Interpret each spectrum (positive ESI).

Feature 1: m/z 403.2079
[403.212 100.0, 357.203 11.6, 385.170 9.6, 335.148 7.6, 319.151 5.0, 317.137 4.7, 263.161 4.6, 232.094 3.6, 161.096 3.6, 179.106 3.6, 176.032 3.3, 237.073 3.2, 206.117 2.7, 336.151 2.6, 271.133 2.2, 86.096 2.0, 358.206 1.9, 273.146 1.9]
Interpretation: Mass differences fit CH2O2 to 357.203. By mass alone: 86.096 C5H12N+. RT = 4.1 min

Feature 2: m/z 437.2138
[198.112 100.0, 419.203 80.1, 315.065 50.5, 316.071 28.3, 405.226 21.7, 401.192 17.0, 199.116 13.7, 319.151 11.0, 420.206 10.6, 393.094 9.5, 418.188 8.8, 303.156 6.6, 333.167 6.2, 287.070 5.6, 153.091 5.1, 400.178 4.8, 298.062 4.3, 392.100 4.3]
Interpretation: C21H34NaO8+; most likely C21H34O8 as [M+Na]+. No structure assigned. RT = 4.1 min

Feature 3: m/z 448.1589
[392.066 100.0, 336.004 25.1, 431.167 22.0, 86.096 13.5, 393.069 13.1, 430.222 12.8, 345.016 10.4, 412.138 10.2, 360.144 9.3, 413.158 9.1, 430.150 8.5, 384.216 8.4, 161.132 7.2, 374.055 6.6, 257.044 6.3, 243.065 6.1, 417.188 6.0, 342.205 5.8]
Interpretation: Mass differences fit 2 H2O to 412.138. By mass alone: 161.132 C12H17+, 86.096 C5H12N+. RT = 4.1 min

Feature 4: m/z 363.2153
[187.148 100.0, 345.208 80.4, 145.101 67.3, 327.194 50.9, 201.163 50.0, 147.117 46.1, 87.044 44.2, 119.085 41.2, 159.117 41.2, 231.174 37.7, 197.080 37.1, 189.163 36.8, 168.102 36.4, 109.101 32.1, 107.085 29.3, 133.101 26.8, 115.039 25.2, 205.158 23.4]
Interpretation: C21H31O5+; most likely C21H30O5 as [M+H]+. No structure assigned. RT = 4.1 min.
Peaks:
327.194: C21H27O3+ (2 H2O lost)
231.174: C16H23O+
205.158: C14H21O+
201.163: C15H21+
197.080: C10H13O4+
189.163: C14H21+
187.148: C14H19+
159.117: C12H15+
147.117: C11H15+
145.101: C11H13+
133.101: C10H13+
119.085: C9H11+
115.039: C5H7O3+
109.101: C8H13+
107.085: C8H11+
87.044: C4H7O2+

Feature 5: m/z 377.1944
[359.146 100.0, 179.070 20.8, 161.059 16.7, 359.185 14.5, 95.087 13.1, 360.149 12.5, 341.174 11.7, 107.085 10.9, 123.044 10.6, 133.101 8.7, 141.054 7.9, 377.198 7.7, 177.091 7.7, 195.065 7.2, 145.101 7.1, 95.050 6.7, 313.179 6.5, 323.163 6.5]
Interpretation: Tentative composition C21H29O6+. RT = 4.1 min

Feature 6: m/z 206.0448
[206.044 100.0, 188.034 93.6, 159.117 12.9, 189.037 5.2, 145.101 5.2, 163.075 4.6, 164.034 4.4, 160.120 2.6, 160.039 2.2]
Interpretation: C10H8NO4+; most likely C10H7NO4 as [M+H]+. No structure assigned. RT = 4.1 min.
Peaks:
206.044: precursor
188.034: C10H6NO3+ (H2O lost)
164.034: C8H6NO3+ (C2H2O lost)

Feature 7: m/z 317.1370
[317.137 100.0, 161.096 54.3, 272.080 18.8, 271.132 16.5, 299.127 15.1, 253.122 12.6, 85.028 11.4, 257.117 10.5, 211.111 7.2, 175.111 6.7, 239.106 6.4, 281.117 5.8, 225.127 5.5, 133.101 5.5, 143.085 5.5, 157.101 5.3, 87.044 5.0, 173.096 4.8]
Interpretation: Mass differences fit H2O to 299.127, C2H7N to 272.080, CH2O2 to 271.132, CH2O2 + H2O to 253.122. By mass alone: 157.101 C12H13+, 143.085 C11H11+, 133.101 C10H13+, 87.044 C4H7O2+, 85.028 C4H5O2+. RT = 4.1 min

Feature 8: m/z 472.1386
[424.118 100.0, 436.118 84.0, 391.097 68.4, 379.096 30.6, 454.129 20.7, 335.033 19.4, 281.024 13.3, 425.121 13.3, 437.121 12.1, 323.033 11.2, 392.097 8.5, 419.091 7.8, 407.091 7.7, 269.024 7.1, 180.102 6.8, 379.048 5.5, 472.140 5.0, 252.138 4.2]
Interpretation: Mass differences fit H2O to 454.129, 2 H2O to 436.118. RT = 4.1 min

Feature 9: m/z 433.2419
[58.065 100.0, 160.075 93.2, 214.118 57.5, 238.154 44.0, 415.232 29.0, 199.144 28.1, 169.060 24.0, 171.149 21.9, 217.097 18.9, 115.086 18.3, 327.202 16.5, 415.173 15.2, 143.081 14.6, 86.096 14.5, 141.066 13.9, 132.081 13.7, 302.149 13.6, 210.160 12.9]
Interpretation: [M+H]+ of C22H32N4O5; a weak lead is CC(C)CC1NC(=O)C(C)N(C)C(=O)CNC(=O)C(C(O)c2ccccc2)N(C)C1=O or something close to it. Class: Carboxylic acids and derivatives. RT = 4.1 min.
Peaks:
415.232: C22H31N4O4+ (H2O lost)
327.202: C15H27N4O4+
302.149: C16H20N3O3+
238.154: C12H20N3O2+
217.097: C12H13N2O2+
214.118: C9H16N3O3+
210.160: C11H20N3O+
199.144: C10H19N2O2+
171.149: C9H19N2O+
169.060: C7H9N2O3+
160.075: C10H10NO+
143.081: C6H11N2O2+
141.066: C6H9N2O2+
132.081: C9H10N+
115.086: C5H11N2O+
86.096: C5H12N+
58.065: C3H8N+
Structure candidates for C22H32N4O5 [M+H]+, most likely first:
CC(C)CC1NC(=O)C(C)N(C)C(=O)CNC(=O)C(C(O)c2ccccc2)N(C)C1=O: 0.65
something else: 0.35

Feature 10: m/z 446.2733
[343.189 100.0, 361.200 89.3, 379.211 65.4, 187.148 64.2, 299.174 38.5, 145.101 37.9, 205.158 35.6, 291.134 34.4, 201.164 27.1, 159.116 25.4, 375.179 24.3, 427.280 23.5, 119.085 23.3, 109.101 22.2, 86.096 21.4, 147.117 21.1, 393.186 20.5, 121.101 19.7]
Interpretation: Tentative composition C22H40NO8+. RT = 4.2 min.
Peaks:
379.211: C21H31O6+ (CH9NO2 lost)
361.200: C21H29O5+ (CH11NO3 lost)
343.189: C21H27O4+
205.158: C14H21O+
201.164: C15H21+
187.148: C14H19+
159.116: C12H15+
147.117: C11H15+
145.101: C11H13+
119.085: C9H11+
109.101: C8H13+

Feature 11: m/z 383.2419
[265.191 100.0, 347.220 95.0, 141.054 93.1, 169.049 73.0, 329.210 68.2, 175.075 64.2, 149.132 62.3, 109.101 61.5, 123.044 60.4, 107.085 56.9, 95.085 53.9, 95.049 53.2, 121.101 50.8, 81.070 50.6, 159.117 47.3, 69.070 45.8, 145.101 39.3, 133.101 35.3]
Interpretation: C21H35O6+; most likely C21H34O6 as [M+H]+. No structure assigned. RT = 4.2 min.
Peaks:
347.220: C21H31O4+ (2 H2O lost)
329.210: C21H29O3+ (3 H2O lost)
175.075: C11H11O2+
169.049: C8H9O4+
159.117: C12H15+
149.132: C11H17+
145.101: C11H13+
141.054: C7H9O3+
133.101: C10H13+
123.044: C7H7O2+
109.101: C8H13+
107.085: C8H11+
95.085: C7H11+
95.049: C6H7O+
81.070: C6H9+
69.070: C5H9+

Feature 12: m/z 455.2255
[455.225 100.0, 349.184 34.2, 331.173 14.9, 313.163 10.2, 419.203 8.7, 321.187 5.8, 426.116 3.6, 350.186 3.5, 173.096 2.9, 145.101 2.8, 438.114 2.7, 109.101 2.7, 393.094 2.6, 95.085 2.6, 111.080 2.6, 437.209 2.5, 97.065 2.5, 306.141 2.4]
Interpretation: By mass alone: 145.101 C11H13+, 111.080 C7H11O+, 109.101 C8H13+, 97.065 C6H9O+, 95.085 C7H11+. RT = 4.2 min

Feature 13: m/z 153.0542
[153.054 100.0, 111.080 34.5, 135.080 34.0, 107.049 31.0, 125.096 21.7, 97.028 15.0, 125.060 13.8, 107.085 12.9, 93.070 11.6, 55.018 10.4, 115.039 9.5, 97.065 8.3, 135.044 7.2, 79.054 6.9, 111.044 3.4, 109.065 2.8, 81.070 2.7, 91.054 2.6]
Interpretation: C8H9O3+; most likely C8H8O3 as [M+H]+. No structure assigned. RT = 4.2 min.
Peaks:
153.054: precursor
135.044: C8H7O2+ (H2O lost)
125.060: C7H9O2+ (CO lost)
115.039: C5H7O3+ (C3H2 lost)
111.044: C6H7O2+ (C2H2O lost)
109.065: C7H9O+ (CO2 lost)
107.049: C7H7O+ (CH2O2 lost)
97.065: C6H9O+ (C2O2 lost)
97.028: C5H5O2+ (C3H4O lost)
91.054: C7H7+ (CH2O3 lost)
81.070: C6H9+ (C2O3 lost)
79.054: C6H7+ (C2H2O3 lost)
55.018: C3H3O+ (C5H6O2 lost)
Structure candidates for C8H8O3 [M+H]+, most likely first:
6,8a-dihydro-4aH-pyrano[3,2-b]pyran-2-one, O=C1C=CC2OCC=CC2O1: 0.06
CC1OC1C=C1C=CC(=O)O1 (in silico): 0.06
5-[(E)-4-hydroxybut-2-enylidene]furan-2-one, O=C1C=CC(=CC=CCO)O1: 0.03
something else: 0.85

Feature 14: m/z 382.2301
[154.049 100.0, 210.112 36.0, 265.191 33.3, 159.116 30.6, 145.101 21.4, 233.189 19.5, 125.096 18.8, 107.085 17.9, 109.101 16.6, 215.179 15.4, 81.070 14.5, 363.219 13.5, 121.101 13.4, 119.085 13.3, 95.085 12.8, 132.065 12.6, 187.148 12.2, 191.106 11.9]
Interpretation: Tentative composition C21H33O6+. The selected precursor is its M+1 isotope peak. RT = 4.2 min

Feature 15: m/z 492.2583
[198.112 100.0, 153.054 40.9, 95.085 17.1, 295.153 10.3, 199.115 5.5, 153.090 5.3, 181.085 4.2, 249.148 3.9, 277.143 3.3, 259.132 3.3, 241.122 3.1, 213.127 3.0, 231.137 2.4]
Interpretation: Tentative composition C26H38NO8+. RT = 4.2 min.
Peaks:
295.153: C16H23O5+
198.112: C10H16NO3+
181.085: C10H13O3+
153.090: C9H13O2+
153.054: C8H9O3+
95.085: C7H11+

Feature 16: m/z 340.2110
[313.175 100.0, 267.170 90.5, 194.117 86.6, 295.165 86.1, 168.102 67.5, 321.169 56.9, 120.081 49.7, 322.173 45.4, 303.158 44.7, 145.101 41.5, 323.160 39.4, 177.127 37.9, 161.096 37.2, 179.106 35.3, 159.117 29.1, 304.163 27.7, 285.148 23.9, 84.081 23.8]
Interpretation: Tentative composition C18H30NO5+. RT = 4.2 min.
Peaks:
194.117: C11H16NO2+
179.106: C11H15O2+
177.127: C12H17O+
168.102: C9H14NO2+
161.096: C11H13O+
159.117: C12H15+
145.101: C11H13+
120.081: C8H10N+
84.081: C5H10N+

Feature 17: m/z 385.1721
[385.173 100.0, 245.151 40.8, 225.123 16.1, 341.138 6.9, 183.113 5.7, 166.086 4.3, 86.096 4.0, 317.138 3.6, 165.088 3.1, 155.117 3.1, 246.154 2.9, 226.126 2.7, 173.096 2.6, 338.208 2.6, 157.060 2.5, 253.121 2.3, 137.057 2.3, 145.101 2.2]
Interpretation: Tentative composition C19H26N2NaO5+. This scan alone may not settle the call. RT = 4.2 min.
Peaks:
385.173: precursor
317.138: C18H21O5+ (CH5N2Na lost)
253.121: C17H17O2+
245.151: C14H22NaO2+
225.123: C11H17N2O3+
183.113: C9H15N2O2+
173.096: C12H13O+
166.086: C9H12NO2+
165.088: C8H14NaO2+
157.060: C6H9N2O3+
155.117: C8H15N2O+
145.101: C11H13+
137.057: C6H10NaO2+
86.096: C5H12N+

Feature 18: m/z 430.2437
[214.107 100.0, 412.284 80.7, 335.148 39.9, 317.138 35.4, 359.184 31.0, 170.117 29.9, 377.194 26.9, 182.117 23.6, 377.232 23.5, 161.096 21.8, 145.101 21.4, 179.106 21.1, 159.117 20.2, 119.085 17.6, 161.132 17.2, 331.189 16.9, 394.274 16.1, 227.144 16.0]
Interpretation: Tentative composition C21H36NO8+. This scan alone may not settle the call. RT = 4.2 min.
Peaks:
377.194: C21H29O6+ (2 H2O + NH3 lost)
359.184: C21H27O5+ (H9NO3 lost)
335.148: C18H23O6+ (C3H13NO2 lost)
331.189: C20H27O4+ (CH9NO4 lost)
317.138: C18H21O5+
214.107: C10H16NO4+
182.117: C10H16NO2+
179.106: C11H15O2+
170.117: C9H16NO2+
161.132: C12H17+
161.096: C11H13O+
159.117: C12H15+
145.101: C11H13+
119.085: C9H11+

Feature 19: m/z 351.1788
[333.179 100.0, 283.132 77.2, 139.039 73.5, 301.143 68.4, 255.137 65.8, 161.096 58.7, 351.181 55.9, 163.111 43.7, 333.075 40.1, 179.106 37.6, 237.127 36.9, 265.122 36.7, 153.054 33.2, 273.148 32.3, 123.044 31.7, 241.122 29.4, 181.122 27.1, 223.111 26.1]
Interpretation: Tentative composition C19H27O6+. RT = 4.2 min.
Peaks:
351.181: precursor
301.143: C18H21O4+ (CH6O2 lost)
283.132: C18H19O3+ (CH8O3 lost)
273.148: C17H21O3+ (C2H6O3 lost)
265.122: C18H17O2+ (CH10O4 lost)
255.137: C17H19O2+ (C2H8O4 lost)
241.122: C16H17O2+
237.127: C17H17O+
223.111: C16H15O+
181.122: C11H17O2+
179.106: C11H15O2+
163.111: C11H15O+
161.096: C11H13O+
153.054: C8H9O3+
139.039: C7H7O3+
123.044: C7H7O2+

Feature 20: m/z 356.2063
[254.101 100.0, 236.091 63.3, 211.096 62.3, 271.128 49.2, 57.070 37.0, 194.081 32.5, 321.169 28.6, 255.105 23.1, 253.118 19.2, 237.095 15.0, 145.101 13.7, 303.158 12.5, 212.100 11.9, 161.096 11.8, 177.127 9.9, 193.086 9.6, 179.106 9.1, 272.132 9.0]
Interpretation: Composition C18H30NO6+; not identified further. This scan alone may not settle the call. RT = 4.2 min.
Peaks:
321.169: C18H25O5+ (H2O + NH3 lost)
303.158: C18H23O4+ (2 H2O + NH3 lost)
254.101: C12H16NO5+
211.096: C11H15O4+
194.081: C10H12NO3+
193.086: C11H13O3+
179.106: C11H15O2+
177.127: C12H17O+
161.096: C11H13O+
145.101: C11H13+
57.070: C4H9+

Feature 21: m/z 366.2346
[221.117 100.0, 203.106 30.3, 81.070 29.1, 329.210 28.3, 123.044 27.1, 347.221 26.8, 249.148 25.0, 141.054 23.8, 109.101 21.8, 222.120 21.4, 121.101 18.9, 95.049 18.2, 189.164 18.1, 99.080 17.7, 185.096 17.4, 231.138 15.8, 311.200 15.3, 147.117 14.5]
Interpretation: C21H33O5+; most likely C21H32O5 as [M+H]+. No structure assigned. The selected precursor is its M+1 isotope peak. RT = 4.2 min

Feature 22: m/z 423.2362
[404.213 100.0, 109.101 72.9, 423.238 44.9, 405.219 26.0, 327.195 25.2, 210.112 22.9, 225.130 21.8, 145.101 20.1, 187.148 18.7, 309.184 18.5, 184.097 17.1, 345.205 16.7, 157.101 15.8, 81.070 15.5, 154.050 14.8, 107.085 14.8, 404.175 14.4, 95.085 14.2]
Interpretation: By mass alone: 157.101 C12H13+, 154.050 C7H8NO3+, 145.101 C11H13+, 109.101 C8H13+, 107.085 C8H11+, 95.085 C7H11+, 81.070 C6H9+. RT = 4.2 min

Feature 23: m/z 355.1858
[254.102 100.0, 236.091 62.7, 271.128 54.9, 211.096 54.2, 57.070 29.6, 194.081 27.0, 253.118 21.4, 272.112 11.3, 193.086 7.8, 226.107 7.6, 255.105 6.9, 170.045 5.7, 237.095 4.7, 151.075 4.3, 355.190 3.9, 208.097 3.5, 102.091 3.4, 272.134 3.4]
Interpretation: Tentative composition C17H27N2O6+. RT = 4.2 min.
Peaks:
272.112: C12H18NO6+ (C5H9N lost)
271.128: C12H19N2O5+ (C5H8O lost)
254.102: C12H16NO5+
253.118: C12H17N2O4+
236.091: C12H14NO4+
226.107: C11H16NO4+
211.096: C11H15O4+
194.081: C10H12NO3+
193.086: C11H13O3+
170.045: C7H8NO4+
151.075: C9H11O2+
57.070: C4H9+

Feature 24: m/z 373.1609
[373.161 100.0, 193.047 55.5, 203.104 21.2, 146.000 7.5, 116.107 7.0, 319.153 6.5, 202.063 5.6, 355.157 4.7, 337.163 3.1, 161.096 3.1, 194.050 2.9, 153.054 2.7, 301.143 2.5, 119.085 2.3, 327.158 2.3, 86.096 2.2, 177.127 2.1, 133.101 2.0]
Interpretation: C19H26NaO6+; most likely C19H26O6 as [M+Na]+. No structure assigned. RT = 4.2 min.
Peaks:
373.161: precursor
337.163: C18H25O6+ (CHNa lost)
319.153: C18H23O5+ (CH3NaO lost)
301.143: C18H21O4+ (CH5NaO2 lost)
203.104: C11H16NaO2+
202.063: C12H10O3+•
193.047: C8H10NaO4+
161.096: C11H13O+
153.054: C8H9O3+
119.085: C9H11+

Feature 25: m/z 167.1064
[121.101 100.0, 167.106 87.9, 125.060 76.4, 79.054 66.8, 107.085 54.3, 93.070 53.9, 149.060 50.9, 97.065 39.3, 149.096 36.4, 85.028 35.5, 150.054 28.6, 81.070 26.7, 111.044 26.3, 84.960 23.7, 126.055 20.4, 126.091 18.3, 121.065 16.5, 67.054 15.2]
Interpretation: Mass differences fit H2O to 149.096, C3H6 to 125.060, C4H8 to 111.044, C2H4O2 to 107.085. By mass alone: 149.096 C10H13O+, 126.091 C7H12NO+, 125.060 C7H9O2+, 121.065 C8H9O+, 111.044 C6H7O2+, 107.085 C8H11+, 97.065 C6H9O+, 93.070 C7H9+, 85.028 C4H5O2+, 81.070 C6H9+, 79.054 C6H7+, 67.054 C5H7+. RT = 4.2 min

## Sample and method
Species: Alternaria
Instrument: Q Exactive
Study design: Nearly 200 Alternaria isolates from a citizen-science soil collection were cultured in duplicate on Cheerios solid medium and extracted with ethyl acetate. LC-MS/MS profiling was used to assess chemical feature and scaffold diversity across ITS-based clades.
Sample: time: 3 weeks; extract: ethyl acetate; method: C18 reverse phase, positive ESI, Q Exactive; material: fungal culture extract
Study: Chemical and Genetic Fungal Diversity
Tags: LCMS, ALTERNARIA
